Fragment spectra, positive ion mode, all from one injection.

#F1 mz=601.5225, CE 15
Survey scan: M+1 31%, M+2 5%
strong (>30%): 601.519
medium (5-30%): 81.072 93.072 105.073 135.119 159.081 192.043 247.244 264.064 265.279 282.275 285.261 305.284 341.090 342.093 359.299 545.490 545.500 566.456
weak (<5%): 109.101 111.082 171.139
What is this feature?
No formula scored well. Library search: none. Retention time: 776 s.

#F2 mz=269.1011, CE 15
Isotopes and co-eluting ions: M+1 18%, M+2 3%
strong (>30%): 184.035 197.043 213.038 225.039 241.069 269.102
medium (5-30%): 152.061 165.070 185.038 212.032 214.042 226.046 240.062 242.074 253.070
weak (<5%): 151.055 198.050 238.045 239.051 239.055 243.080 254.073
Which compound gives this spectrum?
Likely 2,4-Diethyl-thioxanthen-9-one, CCc1cc(CC)c2sc3ccccc3c(=O)c2c1 (C17H16OS, [M+H]+). Likely class: Benzothiophenes. Estimated probability 0.90. Retention time: 776 s.
Peaks:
  151.055: C12H7+ (C5H10OS lost)
  165.070: C13H9+ (C4H8OS lost)
  197.043: C13H9S+ (C4H8O lost)
  213.038: C13H9OS+ (C4H8 lost)
  239.051: C15H11OS+ (C2H6 lost)
  241.069: C15H13OS+ (C2H4 lost)
  269.102: precursor
Structure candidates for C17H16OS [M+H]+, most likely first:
  2,4-Diethyl-thioxanthen-9-one, CCc1cc(CC)c2sc3ccccc3c(=O)c2c1, p=0.90
  none of these, p=0.10

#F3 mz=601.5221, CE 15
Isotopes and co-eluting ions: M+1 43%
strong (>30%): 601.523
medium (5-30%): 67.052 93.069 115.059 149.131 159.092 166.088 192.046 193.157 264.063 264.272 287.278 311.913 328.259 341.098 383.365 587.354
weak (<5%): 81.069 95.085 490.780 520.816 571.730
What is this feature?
No formula scored well. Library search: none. Retention time: 779 s.

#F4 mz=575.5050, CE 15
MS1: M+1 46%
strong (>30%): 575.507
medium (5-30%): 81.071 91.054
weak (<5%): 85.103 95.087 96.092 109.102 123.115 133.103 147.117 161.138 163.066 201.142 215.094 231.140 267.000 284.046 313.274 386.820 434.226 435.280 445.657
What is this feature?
No formula scored well. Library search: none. Retention time: 780 s.

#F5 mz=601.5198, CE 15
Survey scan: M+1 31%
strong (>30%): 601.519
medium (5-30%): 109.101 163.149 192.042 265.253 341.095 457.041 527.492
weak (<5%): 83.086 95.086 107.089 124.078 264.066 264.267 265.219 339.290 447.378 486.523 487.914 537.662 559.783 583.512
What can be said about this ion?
Ion formula probably C39H69O4+. A better scan would help confirm this. Retention time: 782 s.

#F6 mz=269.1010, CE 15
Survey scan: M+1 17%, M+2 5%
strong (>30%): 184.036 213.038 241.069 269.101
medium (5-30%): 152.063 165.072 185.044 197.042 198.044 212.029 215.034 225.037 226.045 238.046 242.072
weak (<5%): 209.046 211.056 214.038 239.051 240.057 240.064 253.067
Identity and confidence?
[M+H]+ of C17H16OS; best candidate, uncertain: 2,4-Diethyl-thioxanthen-9-one, CCc1cc(CC)c2sc3ccccc3c(=O)c2c1. A better scan would help confirm this. Estimated probability 0.51. Retention time: 780 s.
Peaks:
  165.072: C10H13S+ (C7H4O lost)
  197.042: C13H9S+ (C4H8O lost)
  211.056: C14H11S+ (C3H6O lost)
  213.038: C13H9OS+ (C4H8 lost)
  225.037: C14H9OS+ (C3H8 lost)
  239.051: C15H11OS+ (C2H6 lost)
  241.069: C15H13OS+ (C2H4 lost)
  253.067: C16H13OS+ (CH4 lost)
  269.101: precursor
Structure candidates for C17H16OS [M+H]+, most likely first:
  2,4-Diethyl-thioxanthen-9-one, CCc1cc(CC)c2sc3ccccc3c(=O)c2c1, p=0.51
  1,2-diethylthioxanthen-9-one, CCc1ccc2sc3ccccc3c(=O)c2c1CC, p=0.03
  none of these, p=0.46

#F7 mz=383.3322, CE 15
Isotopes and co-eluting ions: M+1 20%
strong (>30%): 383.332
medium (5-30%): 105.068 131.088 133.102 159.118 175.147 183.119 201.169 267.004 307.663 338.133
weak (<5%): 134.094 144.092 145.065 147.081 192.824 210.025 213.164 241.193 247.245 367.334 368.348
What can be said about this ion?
The ion is C27H43O+. A better scan would help confirm this. Retention time: 781 s.

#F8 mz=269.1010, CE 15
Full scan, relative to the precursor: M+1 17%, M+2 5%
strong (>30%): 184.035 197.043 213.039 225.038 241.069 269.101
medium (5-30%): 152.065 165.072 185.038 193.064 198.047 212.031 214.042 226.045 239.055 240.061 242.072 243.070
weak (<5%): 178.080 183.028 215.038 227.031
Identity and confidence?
[M+H]+ of C17H16OS; best candidate, uncertain: 2,4-Diethyl-thioxanthen-9-one, CCc1cc(CC)c2sc3ccccc3c(=O)c2c1. A better scan would help confirm this. Estimated probability 0.50. Retention time: 781 s.
Peaks:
  165.072: C10H13S+ (C7H4O lost)
  183.028: C12H7S+ (C5H10O lost)
  193.064: C14H9O+ (C3H8S lost)
  197.043: C13H9S+ (C4H8O lost)
  225.038: C14H9OS+ (C3H8 lost)
  241.069: C15H13OS+ (C2H4 lost)
  269.101: precursor
Structure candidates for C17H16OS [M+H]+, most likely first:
  2,4-Diethyl-thioxanthen-9-one, CCc1cc(CC)c2sc3ccccc3c(=O)c2c1, p=0.50
  1,2-diethylthioxanthen-9-one, CCc1ccc2sc3ccccc3c(=O)c2c1CC, p=0.03
  none of these, p=0.47

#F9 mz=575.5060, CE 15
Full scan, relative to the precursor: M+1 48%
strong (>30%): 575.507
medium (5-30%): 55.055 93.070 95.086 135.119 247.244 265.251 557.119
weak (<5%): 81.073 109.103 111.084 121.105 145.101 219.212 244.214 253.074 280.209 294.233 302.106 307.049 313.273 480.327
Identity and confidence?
No formula scored well. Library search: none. Retention time: 774 s.

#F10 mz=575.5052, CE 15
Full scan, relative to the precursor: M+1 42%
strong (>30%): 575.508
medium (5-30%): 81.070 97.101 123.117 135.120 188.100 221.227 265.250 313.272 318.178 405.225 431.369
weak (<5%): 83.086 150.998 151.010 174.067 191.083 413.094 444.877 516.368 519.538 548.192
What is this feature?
No formula scored well. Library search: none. Retention time: 783 s.

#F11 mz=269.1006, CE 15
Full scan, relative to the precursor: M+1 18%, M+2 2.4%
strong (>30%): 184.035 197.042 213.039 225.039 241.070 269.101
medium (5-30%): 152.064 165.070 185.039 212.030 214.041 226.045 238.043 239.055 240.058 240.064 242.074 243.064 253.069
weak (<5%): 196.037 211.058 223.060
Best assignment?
Ion formula probably C17H17OS+. A better scan would help confirm this. Retention time: 778 s.

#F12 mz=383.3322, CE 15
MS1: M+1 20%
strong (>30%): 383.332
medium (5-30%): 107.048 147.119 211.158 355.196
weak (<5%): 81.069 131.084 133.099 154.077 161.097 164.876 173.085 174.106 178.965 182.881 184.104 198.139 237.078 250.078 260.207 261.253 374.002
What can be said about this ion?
The ion is C27H43O+. A better scan would help confirm this. Retention time: 781 s.

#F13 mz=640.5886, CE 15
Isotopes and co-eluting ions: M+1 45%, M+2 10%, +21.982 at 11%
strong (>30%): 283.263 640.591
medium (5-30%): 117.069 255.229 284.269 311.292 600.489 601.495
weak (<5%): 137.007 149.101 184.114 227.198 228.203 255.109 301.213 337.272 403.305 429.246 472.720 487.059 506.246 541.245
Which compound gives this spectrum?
Ranked ion formulas (unconfirmed): C39H78NO5+ (56% of fragment height). Under C39H78NO5+: main product ions: 311.292 C20H39O2+, 283.263 C18H35O2+, 255.229 C16H31O2+, 227.198 C14H27O2+, 117.069 C9H9+. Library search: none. Retention time: 774 s.

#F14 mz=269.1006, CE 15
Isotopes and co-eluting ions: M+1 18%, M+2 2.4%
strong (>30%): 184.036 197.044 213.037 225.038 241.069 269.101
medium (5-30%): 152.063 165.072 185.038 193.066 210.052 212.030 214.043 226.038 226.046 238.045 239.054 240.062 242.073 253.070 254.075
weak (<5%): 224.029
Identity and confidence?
[M+H]+ of C17H16OS; best candidate, uncertain: 2,4-Diethyl-thioxanthen-9-one, CCc1cc(CC)c2sc3ccccc3c(=O)c2c1. A better scan would help confirm this. Estimated probability 0.56. Retention time: 779 s.
Peaks:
  165.072: C10H13S+ (C7H4O lost)
  213.037: C13H9OS+ (C4H8 lost)
  225.038: C14H9OS+ (C3H8 lost)
  239.054: C15H11OS+ (C2H6 lost)
  241.069: C15H13OS+ (C2H4 lost)
  253.070: C16H13OS+ (CH4 lost)
  269.101: precursor
Structure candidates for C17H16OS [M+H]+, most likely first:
  2,4-Diethyl-thioxanthen-9-one, CCc1cc(CC)c2sc3ccccc3c(=O)c2c1, p=0.56
  none of these, p=0.44

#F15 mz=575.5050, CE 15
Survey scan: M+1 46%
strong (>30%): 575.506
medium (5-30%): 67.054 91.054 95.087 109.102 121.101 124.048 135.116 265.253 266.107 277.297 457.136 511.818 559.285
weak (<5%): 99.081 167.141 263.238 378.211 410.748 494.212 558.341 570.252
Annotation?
Ranked ion formulas (unconfirmed): C37H67O4+ (55% of fragment height). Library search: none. Retention time: 779 s.

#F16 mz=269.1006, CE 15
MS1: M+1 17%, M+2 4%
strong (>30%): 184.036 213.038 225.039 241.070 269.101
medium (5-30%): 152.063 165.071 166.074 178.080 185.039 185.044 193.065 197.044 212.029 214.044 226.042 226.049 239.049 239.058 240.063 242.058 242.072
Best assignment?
Likely 2,4-Diethyl-thioxanthen-9-one, CCc1cc(CC)c2sc3ccccc3c(=O)c2c1 (C17H16OS, [M+H]+). Likely class: Benzothiophenes. A better scan would help confirm this. Estimated probability 0.74. Retention time: 782 s.
Peaks:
  213.038: C13H9OS+ (C4H8 lost)
  241.070: C15H13OS+ (C2H4 lost)
  269.101: precursor
Structure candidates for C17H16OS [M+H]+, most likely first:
  2,4-Diethyl-thioxanthen-9-one, CCc1cc(CC)c2sc3ccccc3c(=O)c2c1, p=0.74
  none of these, p=0.26

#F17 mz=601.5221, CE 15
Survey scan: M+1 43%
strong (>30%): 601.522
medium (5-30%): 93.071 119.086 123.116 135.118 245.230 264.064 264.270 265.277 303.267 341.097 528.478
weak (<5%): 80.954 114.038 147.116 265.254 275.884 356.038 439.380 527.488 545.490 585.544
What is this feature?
No formula scored well. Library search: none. Retention time: 780 s.

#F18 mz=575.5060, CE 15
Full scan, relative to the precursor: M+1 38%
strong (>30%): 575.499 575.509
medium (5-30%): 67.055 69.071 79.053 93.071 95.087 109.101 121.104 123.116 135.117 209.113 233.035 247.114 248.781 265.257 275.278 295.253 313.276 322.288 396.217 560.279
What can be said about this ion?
No formula scored well. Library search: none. Retention time: 781 s.

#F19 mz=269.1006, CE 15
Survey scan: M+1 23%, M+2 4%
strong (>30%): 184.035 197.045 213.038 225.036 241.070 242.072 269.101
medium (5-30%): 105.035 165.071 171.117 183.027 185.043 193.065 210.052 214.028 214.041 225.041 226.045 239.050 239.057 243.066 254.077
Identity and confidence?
Ion formula probably C17H17OS+. A better scan would help confirm this. Estimated probability 0.86. Retention time: 773 s.
Peaks:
  105.035: C4H9OS+ (C13H8 lost)
  165.071: C10H13S+ (C7H4O lost)
  171.117: C13H15+ (C4H2OS lost)
  183.027: C12H7S+ (C5H10O lost)
  185.043: C12H9S+ (C5H8O lost)
  213.038: C13H9OS+ (C4H8 lost)
  225.036: C14H9OS+ (C3H8 lost)
  239.050: C15H11OS+ (C2H6 lost)
  269.101: precursor

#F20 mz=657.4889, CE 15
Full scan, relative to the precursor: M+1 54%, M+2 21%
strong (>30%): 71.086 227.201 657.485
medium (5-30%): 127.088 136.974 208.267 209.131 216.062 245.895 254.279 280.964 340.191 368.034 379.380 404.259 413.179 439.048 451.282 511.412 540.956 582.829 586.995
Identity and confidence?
No formula scored well. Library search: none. Retention time: 778 s.

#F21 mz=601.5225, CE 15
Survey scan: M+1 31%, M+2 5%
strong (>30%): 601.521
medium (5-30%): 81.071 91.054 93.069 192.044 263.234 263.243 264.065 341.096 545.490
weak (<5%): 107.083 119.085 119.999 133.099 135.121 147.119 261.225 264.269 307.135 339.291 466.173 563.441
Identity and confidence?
No formula scored well. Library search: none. Retention time: 775 s.

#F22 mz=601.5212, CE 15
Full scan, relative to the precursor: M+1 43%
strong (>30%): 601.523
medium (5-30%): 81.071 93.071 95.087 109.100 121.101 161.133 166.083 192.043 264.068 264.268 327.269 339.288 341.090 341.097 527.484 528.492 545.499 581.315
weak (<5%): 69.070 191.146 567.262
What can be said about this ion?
No formula scored well. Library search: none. Retention time: 781 s.

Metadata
MS platform: Waters SYNAPT G2-S
